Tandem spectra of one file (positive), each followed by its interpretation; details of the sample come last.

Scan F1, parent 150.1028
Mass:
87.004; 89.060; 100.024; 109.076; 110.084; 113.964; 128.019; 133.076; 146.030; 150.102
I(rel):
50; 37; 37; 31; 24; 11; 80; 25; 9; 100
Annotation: Ion formula probably C8H12N3+. This spectrum alone may not be enough to confirm it. RT 109 s.

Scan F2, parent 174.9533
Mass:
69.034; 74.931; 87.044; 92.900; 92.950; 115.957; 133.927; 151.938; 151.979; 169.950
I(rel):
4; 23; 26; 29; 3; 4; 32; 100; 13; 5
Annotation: Reads as inorganic or metal-containing ion. RT 99 s.

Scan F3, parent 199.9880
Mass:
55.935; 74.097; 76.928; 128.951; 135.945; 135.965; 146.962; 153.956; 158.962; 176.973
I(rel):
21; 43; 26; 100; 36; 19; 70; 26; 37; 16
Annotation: Reads as inorganic or metal-containing ion. RT 98 s.

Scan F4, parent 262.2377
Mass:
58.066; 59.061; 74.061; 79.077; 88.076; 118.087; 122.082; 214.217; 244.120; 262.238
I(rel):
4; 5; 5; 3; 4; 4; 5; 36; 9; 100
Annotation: [M+H]+ of C14H31NO3; a weak lead is N,N-bis(2-hydroxyethyl)decan-1-amine oxide, CCCCCCCCCC[N+]([O-])(CCO)CCO or something close to it. RT 96 s.
Peak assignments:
  262.238 precursor
  214.217 C13H28NO+ loss of CH4O2
  122.082 C4H12NO3+
  118.087 C5H12NO2+
  88.076 C4H10NO+
  74.061 C3H8NO+
  58.066 C3H8N+
Candidates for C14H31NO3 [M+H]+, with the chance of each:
  N,N-bis(2-hydroxyethyl)decan-1-amine oxide, CCCCCCCCCC[N+]([O-])(CCO)CCO, p=0.62
  other, p=0.38

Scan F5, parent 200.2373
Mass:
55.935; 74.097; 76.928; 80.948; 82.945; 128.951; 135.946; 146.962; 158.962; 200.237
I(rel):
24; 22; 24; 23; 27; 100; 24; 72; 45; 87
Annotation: Ion formula probably C13H30N+. Some main peaks are unassigned, so the spectrum may be mixed. RT 112 s.

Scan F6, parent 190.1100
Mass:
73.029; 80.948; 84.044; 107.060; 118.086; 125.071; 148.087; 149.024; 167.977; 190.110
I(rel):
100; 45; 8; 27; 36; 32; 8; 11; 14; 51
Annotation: Unassigned. RT 104 s.

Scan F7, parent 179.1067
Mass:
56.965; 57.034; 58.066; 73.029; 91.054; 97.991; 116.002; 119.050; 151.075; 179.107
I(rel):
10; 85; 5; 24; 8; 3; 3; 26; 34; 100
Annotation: C11H15O2+; most likely C11H14O2 as [M+H]+. No structure assigned. RT 113 s.
Peak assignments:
  179.107 precursor
  151.075 C9H11O2+ loss of C2H4
  119.050 C8H7O+ loss of C3H8O
  91.054 C7H7+ loss of C4H8O2
  73.029 C3H5O2+
  57.034 C3H5O+

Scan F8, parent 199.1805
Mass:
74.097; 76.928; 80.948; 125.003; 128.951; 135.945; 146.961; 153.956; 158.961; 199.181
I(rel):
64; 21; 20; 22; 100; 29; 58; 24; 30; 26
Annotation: Ion formula probably C11H23N2O+. Some main peaks are unassigned, so the spectrum may be mixed. RT 102 s.

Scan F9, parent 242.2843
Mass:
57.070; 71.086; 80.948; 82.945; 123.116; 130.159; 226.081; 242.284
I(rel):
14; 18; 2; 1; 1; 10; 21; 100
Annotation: Ion formula C16H36N+; adduct and structure open. Likely class: Organonitrogen compounds. RT 113 s.
Peak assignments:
  242.284 precursor
  130.159 C8H20N+
  71.086 C5H11+
  57.070 C4H9+

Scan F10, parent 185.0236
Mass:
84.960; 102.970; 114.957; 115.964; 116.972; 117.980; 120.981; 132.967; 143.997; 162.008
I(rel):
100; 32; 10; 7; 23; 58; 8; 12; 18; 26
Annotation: Reads as inorganic or metal-containing ion. RT 97 s.

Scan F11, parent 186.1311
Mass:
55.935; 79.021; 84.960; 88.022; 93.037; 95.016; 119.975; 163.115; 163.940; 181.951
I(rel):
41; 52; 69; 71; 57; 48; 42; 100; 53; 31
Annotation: Ion formula probably C10H20NS+. Some main peaks are unassigned, so the spectrum may be mixed. RT 93 s.

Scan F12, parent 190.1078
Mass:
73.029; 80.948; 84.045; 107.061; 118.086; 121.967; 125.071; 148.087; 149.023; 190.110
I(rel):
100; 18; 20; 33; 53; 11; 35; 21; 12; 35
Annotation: Ion formula probably C9H12N5+. This spectrum alone may not be enough to confirm it. RT 114 s.

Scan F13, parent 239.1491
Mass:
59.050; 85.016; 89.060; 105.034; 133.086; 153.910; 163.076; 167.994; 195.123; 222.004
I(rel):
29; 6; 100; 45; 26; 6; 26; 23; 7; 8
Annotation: [M+H]+ of C10H22O6; best candidate, uncertain: pentaethylene glycol, OCCOCCOCCOCCOCCO. RT 100 s.
Peak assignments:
  195.123 C8H19O5+ loss of C2H4O
  133.086 C6H13O3+
  105.034 C7H5O+
  89.060 C4H9O2+
  59.050 C3H7O+
Candidates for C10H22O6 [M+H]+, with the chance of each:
  pentaethylene glycol, OCCOCCOCCOCCOCCO, p=0.51
  other, p=0.49

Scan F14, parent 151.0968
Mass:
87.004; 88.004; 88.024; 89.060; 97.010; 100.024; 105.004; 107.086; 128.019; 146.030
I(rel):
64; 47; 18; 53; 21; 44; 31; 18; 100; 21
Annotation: Ion formula C6H15O4+; adduct and structure open. Some main peaks are unassigned, so the spectrum may be mixed. RT 97 s.

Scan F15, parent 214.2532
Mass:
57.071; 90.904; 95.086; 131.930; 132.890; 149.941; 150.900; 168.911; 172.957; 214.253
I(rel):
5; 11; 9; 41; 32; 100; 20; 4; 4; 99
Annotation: Ion formula probably C14H32N+. Some main peaks are unassigned, so the spectrum may be mixed. RT 97 s.

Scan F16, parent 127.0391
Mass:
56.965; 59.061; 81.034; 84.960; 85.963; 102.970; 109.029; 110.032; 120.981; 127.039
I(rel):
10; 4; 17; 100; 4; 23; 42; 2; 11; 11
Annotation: Ion formula probably C6H7O3+. Some main peaks are unassigned, so the spectrum may be mixed. RT 93 s.

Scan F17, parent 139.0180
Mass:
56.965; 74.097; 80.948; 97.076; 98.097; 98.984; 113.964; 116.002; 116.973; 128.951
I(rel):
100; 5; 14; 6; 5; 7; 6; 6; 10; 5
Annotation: Reads as inorganic or metal-containing ion. RT 99 s.

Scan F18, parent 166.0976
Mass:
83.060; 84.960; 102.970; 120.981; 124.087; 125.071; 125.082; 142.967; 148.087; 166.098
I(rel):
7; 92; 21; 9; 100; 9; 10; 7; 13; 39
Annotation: Ion formula probably C8H12N3O+. RT 114 s.

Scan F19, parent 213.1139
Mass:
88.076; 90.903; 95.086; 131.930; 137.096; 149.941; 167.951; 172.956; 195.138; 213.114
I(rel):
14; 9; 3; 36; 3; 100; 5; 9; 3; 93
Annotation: Reads as inorganic or metal-containing ion. RT 94 s.

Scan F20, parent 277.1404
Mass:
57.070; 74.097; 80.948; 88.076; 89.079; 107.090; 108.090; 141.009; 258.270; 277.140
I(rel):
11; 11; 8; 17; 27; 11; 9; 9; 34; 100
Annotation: Ion formula C14H22NaO4+; adduct and structure open. Another ion of the same compound would help confirm this. RT 107 s.

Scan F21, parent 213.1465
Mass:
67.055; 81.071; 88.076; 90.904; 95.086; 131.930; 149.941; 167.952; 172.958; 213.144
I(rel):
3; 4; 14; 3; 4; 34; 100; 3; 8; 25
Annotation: Reads as inorganic or metal-containing ion. RT 96 s.

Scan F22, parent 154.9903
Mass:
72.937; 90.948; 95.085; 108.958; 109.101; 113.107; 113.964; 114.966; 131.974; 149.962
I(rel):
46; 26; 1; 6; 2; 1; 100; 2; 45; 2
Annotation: Reads as inorganic or metal-containing ion. RT 103 s.

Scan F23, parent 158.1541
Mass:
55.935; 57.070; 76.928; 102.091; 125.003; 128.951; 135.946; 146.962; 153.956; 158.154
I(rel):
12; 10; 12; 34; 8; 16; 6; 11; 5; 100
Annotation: C9H20NO+; most likely C9H19NO as [M+H]+. No structure assigned. RT 105 s.

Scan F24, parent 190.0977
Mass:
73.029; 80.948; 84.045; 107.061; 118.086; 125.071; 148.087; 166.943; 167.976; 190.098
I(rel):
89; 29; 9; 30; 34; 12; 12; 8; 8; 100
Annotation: Ion formula C10H12N3O+; adduct and structure open. This scan alone may not settle the call. RT 108 s.

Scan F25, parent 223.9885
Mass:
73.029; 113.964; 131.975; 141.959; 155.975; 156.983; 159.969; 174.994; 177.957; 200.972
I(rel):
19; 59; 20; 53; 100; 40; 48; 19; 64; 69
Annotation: Reads as inorganic or metal-containing ion. RT 108 s.

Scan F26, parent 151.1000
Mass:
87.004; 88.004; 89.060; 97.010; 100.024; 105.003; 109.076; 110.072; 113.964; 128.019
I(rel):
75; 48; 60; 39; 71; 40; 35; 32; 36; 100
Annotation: No annotation. RT 108 s.

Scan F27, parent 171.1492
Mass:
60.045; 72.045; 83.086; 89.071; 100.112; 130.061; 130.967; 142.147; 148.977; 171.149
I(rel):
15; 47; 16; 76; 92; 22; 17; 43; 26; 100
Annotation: C9H19N2O+; most likely C9H18N2O as [M+H]+. No structure assigned. RT 106 s.
Peak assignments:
  171.149 precursor
  100.112 C6H14N+ loss of C3H5NO
  89.071 C3H9N2O+ loss of C6H10
  83.086 C6H11+ loss of C3H8N2O
  72.045 C3H6NO+ loss of C6H13N
  60.045 C2H6NO+
Candidates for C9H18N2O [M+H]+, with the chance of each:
  3-Cyclohexyl-1,1-dimethylurea, CN(C)C(=O)NC1CCCCC1, p=0.16
  1-Cyclohexyl-3-ethylurea, CCNC(=O)NC1CCCCC1, p=0.04
  other, p=0.80

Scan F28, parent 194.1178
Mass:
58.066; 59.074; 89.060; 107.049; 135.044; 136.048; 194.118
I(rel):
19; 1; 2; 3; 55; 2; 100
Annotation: [M]+ of C11H16NO2; best candidate, uncertain: (4-carboxyphenyl)methyl-trimethylazanium, C[N+](C)(C)Cc1ccc(C(=O)O)cc1. RT 101 s.
Peak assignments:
  194.118 precursor
  135.044 C8H7O2+ loss of C3H9N
  107.049 C7H7O+ loss of C4H9NO
  58.066 C3H8N+
Candidates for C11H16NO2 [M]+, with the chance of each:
  (4-carboxyphenyl)methyl-trimethylazanium, C[N+](C)(C)Cc1ccc(C(=O)O)cc1, p=0.58
  (3-carboxyphenyl)methyl-trimethylazanium, C[N+](C)(C)Cc1cccc(C(=O)O)c1, p=0.06
  other, p=0.36

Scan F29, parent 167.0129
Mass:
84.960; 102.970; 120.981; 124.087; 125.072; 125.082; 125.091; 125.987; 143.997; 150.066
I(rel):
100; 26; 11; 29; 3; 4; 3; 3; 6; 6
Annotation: Reads as calcium adduct ion (CaC5H7N2O2+). RT 110 s.

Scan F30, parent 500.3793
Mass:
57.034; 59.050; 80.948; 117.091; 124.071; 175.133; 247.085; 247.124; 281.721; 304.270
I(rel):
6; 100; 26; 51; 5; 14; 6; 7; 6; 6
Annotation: [M+NH4]+ of C24H50O9; best candidate, uncertain: PPG (8), CC(O)COC(C)COC(C)COC(C)COC(C)COC(C)COC(C)COC(C)CO. Likely class: Organooxygen compounds. RT 102 s.
Peak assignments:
  175.133 C9H19O3+
  117.091 C6H13O2+
  59.050 C3H7O+
  57.034 C3H5O+
Candidates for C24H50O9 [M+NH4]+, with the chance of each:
  PPG (8), CC(O)COC(C)COC(C)COC(C)COC(C)COC(C)COC(C)COC(C)CO, p=0.70
  CC(O)COC(C)COC(C)COC(C)COCC(C)OCC(C)OCC(C)OCC(C)O, p=0.06
  other, p=0.24

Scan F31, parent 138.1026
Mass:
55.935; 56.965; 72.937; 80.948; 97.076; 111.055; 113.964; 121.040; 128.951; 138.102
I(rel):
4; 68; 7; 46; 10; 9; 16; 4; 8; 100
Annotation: Ion formula probably C7H12N3+. This spectrum alone may not be enough to confirm it. RT 111 s.

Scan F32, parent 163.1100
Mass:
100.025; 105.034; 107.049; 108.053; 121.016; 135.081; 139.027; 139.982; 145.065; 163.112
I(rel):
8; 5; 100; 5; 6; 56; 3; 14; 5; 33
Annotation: C11H15O+; most likely C11H14O as [M+H]+. No structure assigned. RT 101 s.
Peak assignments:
  163.112 precursor
  135.081 C9H11O+ loss of C2H4
  107.049 C7H7O+ loss of C4H8
  105.034 C7H5O+ loss of C4H10

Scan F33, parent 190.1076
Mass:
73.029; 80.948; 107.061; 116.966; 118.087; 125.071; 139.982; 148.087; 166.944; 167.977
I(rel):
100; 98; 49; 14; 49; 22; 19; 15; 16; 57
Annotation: Ion formula probably C8H16NO4+. RT 93 s.

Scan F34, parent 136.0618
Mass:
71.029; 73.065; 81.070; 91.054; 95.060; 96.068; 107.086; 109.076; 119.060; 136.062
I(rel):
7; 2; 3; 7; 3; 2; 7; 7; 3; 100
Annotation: Ion formula probably C5H6N5+. RT 109 s.

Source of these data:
Instrument: Q Exactive
Study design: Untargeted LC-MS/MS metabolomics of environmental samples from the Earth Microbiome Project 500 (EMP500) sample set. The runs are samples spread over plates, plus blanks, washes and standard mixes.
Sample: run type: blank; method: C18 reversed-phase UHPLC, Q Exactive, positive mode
Title: EMP 500 Metabolomics
